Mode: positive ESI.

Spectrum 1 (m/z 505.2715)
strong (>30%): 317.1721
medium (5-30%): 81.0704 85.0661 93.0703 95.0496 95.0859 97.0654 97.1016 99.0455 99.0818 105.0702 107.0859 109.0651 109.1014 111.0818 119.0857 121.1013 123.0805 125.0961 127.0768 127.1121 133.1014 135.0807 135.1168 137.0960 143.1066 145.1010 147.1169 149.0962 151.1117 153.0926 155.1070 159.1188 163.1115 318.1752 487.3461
By mass alone: 155.1070 C9H15O2+, 151.1117 C10H15O+, 149.0962 C10H13O+, 147.1169 C11H15+, 145.1010 C11H13+, 143.1066 C8H15O2+, 137.0960 C9H13O+, 135.1168 C10H15+, 127.1121 C8H15O+, 119.0857 C9H11+, 109.1014 C8H13+, 109.0651 C7H9O+, 107.0859 C8H11+, 105.0702 C8H9+, 97.1016 C7H13+, 97.0654 C6H9O+, 95.0859 C7H11+, 95.0496 C6H7O+, 93.0703 C7H9+, 81.0704 C6H9+. RT 4.9 min.

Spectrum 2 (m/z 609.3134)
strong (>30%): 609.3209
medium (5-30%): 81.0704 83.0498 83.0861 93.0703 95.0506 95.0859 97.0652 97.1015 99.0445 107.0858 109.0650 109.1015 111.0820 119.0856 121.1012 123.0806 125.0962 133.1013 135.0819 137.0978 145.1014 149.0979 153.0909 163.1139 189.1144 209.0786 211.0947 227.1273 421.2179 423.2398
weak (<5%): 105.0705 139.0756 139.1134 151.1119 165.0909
By mass alone: 151.1119 C10H15O+, 145.1014 C11H13+, 119.0856 C9H11+, 109.1015 C8H13+, 109.0650 C7H9O+, 107.0858 C8H11+, 105.0705 C8H9+, 99.0445 C5H7O2+, 97.1015 C7H13+, 97.0652 C6H9O+, 95.0859 C7H11+, 93.0703 C7H9+, 83.0861 C6H11+, 83.0498 C5H7O+, 81.0704 C6H9+. RT 4.9 min.

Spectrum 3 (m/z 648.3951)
strong (>30%): 97.1026 107.0858 [C8H11+] 125.0961 189.1119 [C9H17O4+] 227.1276 [C12H19O4+]
medium (5-30%): 79.0548 [C6H7+] 81.0706 [C6H9+] 83.0498 [C5H7O+] 83.0860 [C6H11+] 93.0704 [C7H9+] 95.0860 [C7H11+] 99.0445 [C5H7O2+] 109.0651 [C7H9O+] 109.1015 [C8H13+] 111.0809 [C7H11O+] 119.0857 [C9H11+] 121.1013 123.0808 133.1012 135.0805 143.1066 [C8H15O2+] 145.1014 [C11H13+] 149.0960 [C10H13O+] 153.0910 [C9H13O2+] 163.1140 167.1066 [C10H15O2+] 171.1040 191.1064 [C12H15O2+] 228.1314 233.0762 245.1377 [C12H21O5+] 369.2274 [C20H33O6+] 397.2230 [C21H33O7+] 415.2327 [C21H35O8+] 595.3464 [C32H51O10+ (loss of 2 H2O + NH3)] 613.3602 [C32H53O11+ (loss of H2O + NH3)]
Best ion formula, uncertain: C32H58NO12+. RT 4.9 min.

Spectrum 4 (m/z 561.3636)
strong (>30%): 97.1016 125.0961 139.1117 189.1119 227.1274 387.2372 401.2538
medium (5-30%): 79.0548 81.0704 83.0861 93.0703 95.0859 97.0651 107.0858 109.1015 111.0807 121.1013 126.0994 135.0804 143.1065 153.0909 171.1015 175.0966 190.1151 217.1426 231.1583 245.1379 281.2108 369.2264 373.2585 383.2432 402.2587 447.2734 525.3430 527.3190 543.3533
Formula candidates: C29H53O10+ (score 0.87, explains 100%); C30H49N4O6+ (score 0.11, explains 100%). The first would be C29H52O10 as [M+H]+. Under C29H53O10+: main product ions: 543.3533 C29H51O9+, 525.3430 C29H49O8+, 447.2734 C26H39O6+, 401.2538 C21H37O7+, 387.2372 C20H35O7+, 383.2432 C21H35O6+, 373.2585 C20H37O6+, 369.2264 C20H33O6+, 281.2108 C17H29O3+, 245.1379 C12H21O5+, 231.1583 C12H23O4+, 227.1274 C12H19O4+, 217.1426 C11H21O4+, 189.1119 C9H17O4+, 175.0966 C8H15O4+, 171.1015 C9H15O3+, 153.0909 C9H13O2+, 143.1065 C8H15O2+, 139.1117 C9H15O+, 111.0807 C7H11O+, 109.1015 C8H13+, 107.0858 C8H11+, 97.1016 C7H13+, 97.0651 C6H9O+, 95.0859 C7H11+, 93.0703 C7H9+, 83.0861 C6H11+, 81.0704 C6H9+, 79.0548 C6H7+. Mass differences fit H2O to 543.3533, 2 H2O to 525.3430. RT 4.9 min.

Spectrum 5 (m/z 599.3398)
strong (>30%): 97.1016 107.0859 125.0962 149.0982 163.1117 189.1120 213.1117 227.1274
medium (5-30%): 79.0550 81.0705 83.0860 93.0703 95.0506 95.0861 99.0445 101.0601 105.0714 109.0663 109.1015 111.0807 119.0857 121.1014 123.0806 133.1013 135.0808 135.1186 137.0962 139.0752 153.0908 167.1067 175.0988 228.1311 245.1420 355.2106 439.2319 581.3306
Formula candidates: C31H51O11+ (score 0.46, explains 95%); C29H52NaO11+ (score 0.20, explains 95%). Mass differences fit H2O to 581.3306. By mass alone: 163.1117 C11H15O+, 137.0962 C9H13O+, 119.0857 C9H11+, 111.0807 C7H11O+, 109.1015 C8H13+, 107.0859 C8H11+, 101.0601 C5H9O2+, 99.0445 C5H7O2+, 97.1016 C7H13+, 95.0861 C7H11+, 93.0703 C7H9+, 83.0860 C6H11+, 81.0705 C6H9+, 79.0550 C6H7+. RT 4.9 min.

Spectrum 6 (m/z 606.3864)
strong (>30%): 97.1016 [C7H13+] 125.0962 189.1120 [C9H17O4+] 227.1275 [C12H19O4+] 383.2428 [C21H35O6+] 401.2536 [C21H37O7+] 571.3469 [C30H51O10+ (loss of H2O + NH3)]
medium (5-30%): 79.0548 [C6H7+] 81.0704 [C6H9+] 83.0861 [C6H11+] 93.0703 [C7H9+] 95.0860 [C7H11+] 107.0858 [C8H11+] 109.1014 [C8H13+] 121.1013 126.0996 135.0804 139.1117 [C9H15O+] 143.1066 [C8H15O2+] 153.0909 [C9H13O2+] 171.1014 [C9H15O3+] 190.1154 203.1274 [C10H19O4+] 228.1310 241.1428 [C13H21O4+] 245.1378 [C12H21O5+] 384.2463 387.2365 [C20H35O7+] 397.2216 402.2567 415.2316 [C21H35O8+] 416.2352 429.2471 [C22H37O8+] 553.3375 [C30H49O9+ (loss of 2 H2O + NH3)] 554.3409 572.3510
Best ion formula, uncertain: C30H56NO11+. RT 5.0 min.

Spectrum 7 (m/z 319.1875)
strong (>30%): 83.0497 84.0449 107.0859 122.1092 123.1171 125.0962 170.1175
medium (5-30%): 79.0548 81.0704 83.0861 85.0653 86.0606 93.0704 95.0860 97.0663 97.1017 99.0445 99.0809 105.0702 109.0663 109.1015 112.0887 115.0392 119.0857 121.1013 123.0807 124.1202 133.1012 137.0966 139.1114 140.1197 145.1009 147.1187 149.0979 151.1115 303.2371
Formula candidates: C15H31N2OS2+ (score 0.12, explains 91%); C14H27N2O6+ (score 0.08, explains 100%). By mass alone: 170.1175 C9H16NO2+, 137.0966 C9H13O+, 123.1171 C9H15+, 119.0857 C9H11+, 115.0392 C5H7O3+, 109.1015 C8H13+, 107.0859 C8H11+, 105.0702 C8H9+, 99.0809 C6H11O+, 99.0445 C5H7O2+, 97.1017 C7H13+, 95.0860 C7H11+, 93.0704 C7H9+, 86.0606 C4H8NO+, 85.0653 C5H9O+, 84.0449 C4H6NO+, 83.0861 C6H11+, 83.0497 C5H7O+, 81.0704 C6H9+, 79.0548 C6H7+. Possible markers: 84.0449 (glutamate or glutamine fragment). RT 5.0 min.

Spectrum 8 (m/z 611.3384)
strong (>30%): 611.3398 [C30H52NaO11+ precursor]
medium (5-30%): 81.0705 [C6H9+] 83.0860 [C6H11+] 93.0703 [C7H9+] 95.0860 [C7H11+] 97.1017 [C7H13+] 107.0858 [C8H11+] 109.1015 [C8H13+] 111.0807 [C7H11O+] 121.1013 123.0807 125.0962 133.1011 189.1121 [C9H17O4+] 211.0939 [C9H16NaO4+] 213.1152 227.1274 [C12H19O4+] 423.2354 [C21H36NaO7+] 424.2401 437.2125
weak (<5%): 79.0548 [C6H7+] 83.0498 [C5H7O+] 95.0497 [C6H7O+] 97.0651 [C6H9O+] 99.0445 [C5H7O2+] 105.0702 [C8H9+] 109.0650 [C7H9O+] 119.0858 [C9H11+] 135.0804 145.1012 [C11H13+] 149.0959 [C10H13O+] 151.1116 [C10H15O+] 153.0910 [C9H13O2+] 163.1140 165.0912 [C10H13O2+] 197.1175 [C11H17O3+]
Best ion formula, uncertain: C30H52NaO11+. RT 5.0 min.

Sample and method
Organism: Homo sapiens
Acquired on: Q Exactive
Study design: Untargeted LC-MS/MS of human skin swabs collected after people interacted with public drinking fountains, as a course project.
Material: skin swab
Dataset: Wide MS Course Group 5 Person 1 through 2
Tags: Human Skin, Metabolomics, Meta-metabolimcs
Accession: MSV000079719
